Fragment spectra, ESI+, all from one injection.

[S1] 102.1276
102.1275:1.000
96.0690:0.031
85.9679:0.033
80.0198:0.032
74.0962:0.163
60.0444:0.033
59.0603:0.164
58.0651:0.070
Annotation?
The ion is C6H16N+. Elutes at 792 s.

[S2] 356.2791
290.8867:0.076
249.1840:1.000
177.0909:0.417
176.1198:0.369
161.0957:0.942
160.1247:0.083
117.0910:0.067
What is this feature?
Tentative composition C20H38NO4+. Estimated probability 0.78. Elutes at 782 s.
Fragment ions: 117.0910 C6H13O2+; 161.0957 C11H13O+ (C9H25NO3 lost); 176.1198 C12H16O+•; 177.0909 C11H13O2+ (C9H25NO2 lost)

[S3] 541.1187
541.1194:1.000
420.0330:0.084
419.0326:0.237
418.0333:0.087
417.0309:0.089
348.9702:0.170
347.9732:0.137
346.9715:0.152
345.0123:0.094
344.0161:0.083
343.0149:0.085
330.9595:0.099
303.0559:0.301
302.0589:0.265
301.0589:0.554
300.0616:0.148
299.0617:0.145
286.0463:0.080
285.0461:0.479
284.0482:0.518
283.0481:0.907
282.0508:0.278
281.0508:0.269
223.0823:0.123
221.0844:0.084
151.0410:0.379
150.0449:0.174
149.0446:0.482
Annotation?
By mass alone: 149.0446 C5H9O5+. Elutes at 786 s.

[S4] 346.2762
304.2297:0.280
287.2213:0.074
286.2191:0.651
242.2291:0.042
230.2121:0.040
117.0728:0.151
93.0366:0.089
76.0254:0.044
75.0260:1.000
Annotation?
Neutral losses: C3H6 to 304.2297. Candidate ion formulas, none certain: C19H40NO2S+ (score 0.38, explains 68%). Elutes at 787 s.

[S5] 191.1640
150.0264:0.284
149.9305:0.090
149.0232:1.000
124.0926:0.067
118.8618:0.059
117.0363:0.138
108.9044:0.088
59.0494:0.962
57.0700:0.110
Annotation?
Likely formula C10H22O3 ([M+H]+, ion C10H23O3+). Some main peaks are unassigned, so the spectrum may be mixed. Elutes at 775 s.

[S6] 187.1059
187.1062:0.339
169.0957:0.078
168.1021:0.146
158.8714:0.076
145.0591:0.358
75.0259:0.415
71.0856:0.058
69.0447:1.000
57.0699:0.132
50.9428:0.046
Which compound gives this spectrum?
Neutral losses: C3H6 to 145.0591. By mass alone: 71.0856 C5H11+, 69.0447 C3H5N2+, 57.0699 C4H9+. Elutes at 772 s.

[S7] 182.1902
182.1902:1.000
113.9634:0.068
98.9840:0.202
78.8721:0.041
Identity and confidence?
Tentative composition C12H24N+. Elutes at 774 s.

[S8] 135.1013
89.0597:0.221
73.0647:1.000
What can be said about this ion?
[M+H]+ of C6H14O3, probably 2-(2-Ethoxyethoxy)ethanol, CCOCCOCCO. Estimated probability 0.80. Elutes at 788 s.
Chance of each structure for C6H14O3 [M+H]+: 2-(2-Ethoxyethoxy)ethanol, CCOCCOCCO: 0.80; not listed: 0.20
Fragment ions: 73.0647 C4H9O+ (*CCOCC); 89.0597 C4H9O2+ (C2H6O lost)

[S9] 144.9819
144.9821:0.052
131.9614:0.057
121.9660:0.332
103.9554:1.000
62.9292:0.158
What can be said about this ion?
Likely inorganic or metal-containing ion. Estimated probability 0.80. Elutes at 772 s.

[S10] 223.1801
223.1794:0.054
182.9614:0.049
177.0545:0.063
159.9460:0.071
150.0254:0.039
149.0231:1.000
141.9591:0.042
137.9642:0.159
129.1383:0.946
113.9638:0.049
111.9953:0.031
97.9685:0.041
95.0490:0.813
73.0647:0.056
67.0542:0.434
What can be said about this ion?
Tentative composition C13H23N2O+. The call may need more than this one scan. Estimated probability 0.83. Elutes at 768 s.
Chance of each structure for C13H22N2O [M+H]+: Nigragillin, CC=CC=CC(=O)N1CC(C)N(C)CC1C: 0.20; 1-(2,4,6-trimethylpiperazin-1-yl)hexa-2,4-dien-1-one, CC=CC=CC(=O)N1C(C)CN(C)CC1C: 0.07; not listed: 0.73
Fragment ions: 67.0542 C5H7+ (C8H16N2O lost); 73.0647 C4H9O+ (C9H14N2 lost); 95.0490 C6H7O+ (C7H16N2 lost); 129.1383 C7H17N2+ (C6H6O lost); 223.1794 C13H23N2O+ precursor

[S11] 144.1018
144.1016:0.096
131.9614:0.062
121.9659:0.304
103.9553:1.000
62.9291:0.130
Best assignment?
Tentative composition C7H14NO2+. Some main peaks are unassigned, so the spectrum may be mixed. Elutes at 782 s.

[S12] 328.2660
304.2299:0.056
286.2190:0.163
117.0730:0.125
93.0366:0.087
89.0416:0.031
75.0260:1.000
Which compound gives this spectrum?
Neutral losses: C3H6 to 286.2190. Candidate ion formulas, none certain: C19H38NOS+ (score 0.50, explains 74%). The first would be C19H37NOS as [M+H]+. Assuming C19H38NOS+: fragment formulas: 286.2190 C16H32NOS+, 117.0730 C6H13S+, 93.0366 C3H9OS+, 75.0260 C3H7S+. Elutes at 774 s.

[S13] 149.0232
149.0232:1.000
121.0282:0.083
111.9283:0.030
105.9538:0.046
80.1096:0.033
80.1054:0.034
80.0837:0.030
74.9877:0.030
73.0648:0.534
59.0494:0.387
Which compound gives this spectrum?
Tentative composition C8H5O3+. A better scan would help confirm this. Elutes at 770 s.

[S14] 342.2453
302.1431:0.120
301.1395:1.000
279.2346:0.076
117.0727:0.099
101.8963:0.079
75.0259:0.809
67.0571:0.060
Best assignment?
Tentative composition C19H36NO2S+. Another ion of the same compound would help confirm this. Some main peaks are unassigned, so the spectrum may be mixed. Elutes at 771 s.

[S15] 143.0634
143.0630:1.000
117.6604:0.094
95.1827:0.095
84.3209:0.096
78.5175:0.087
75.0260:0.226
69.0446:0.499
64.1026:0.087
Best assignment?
Likely formula C6H10N2S ([M+H]+, ion C6H11N2S+). Estimated probability 0.87. Elutes at 782 s.
Chance of each structure for C6H10N2S [M+H]+: 3-imidazol-1-ylpropane-1-thiol, SCCCn1ccnc1: 0.15; not listed: 0.85
Fragment ions: 69.0446 C3H5N2+ (C3H6S lost); 75.0260 C3H7S+ (C3H4N2 lost); 143.0630 C6H11N2S+ precursor

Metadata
Listed for the study as a whole: Aspergillaceae sp., Meruliaceae sp.
Instrument: Q Exactive Plus
Method: reverse phase LC-MS/MS, Q Exactive Plus
Material: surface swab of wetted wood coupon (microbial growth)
Extract: ethanol swab extract
Data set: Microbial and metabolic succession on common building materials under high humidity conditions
